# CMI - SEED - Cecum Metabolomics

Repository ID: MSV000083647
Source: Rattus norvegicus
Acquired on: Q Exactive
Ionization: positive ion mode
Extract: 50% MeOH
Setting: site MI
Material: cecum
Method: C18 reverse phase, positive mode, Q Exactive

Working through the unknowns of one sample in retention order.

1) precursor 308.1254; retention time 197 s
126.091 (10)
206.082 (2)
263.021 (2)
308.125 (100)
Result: Ion C17H19NNaO3+, likely [M+Na]+ of C17H19NO3; structure open.
Ranked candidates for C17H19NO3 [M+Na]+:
Norcodeine, COc1ccc2c3c1OC1C(O)C=CC4C(C2)NCCC341, p=34%
COc1ccc2c3c1OC1C(O)=CCC4C(C2)NCCC314, p=3%
other, p=63%

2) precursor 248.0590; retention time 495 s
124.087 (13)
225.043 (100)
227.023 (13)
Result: Reads as siloxane background ion.

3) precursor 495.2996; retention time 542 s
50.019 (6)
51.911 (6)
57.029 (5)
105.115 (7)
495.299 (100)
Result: Ion formula C29H45NaO3P+; adduct and structure open. This ion alone may not settle the call.

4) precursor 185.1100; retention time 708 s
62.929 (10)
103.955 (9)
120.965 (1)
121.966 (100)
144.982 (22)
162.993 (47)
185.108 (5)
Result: Reads as inorganic or metal-containing ion.
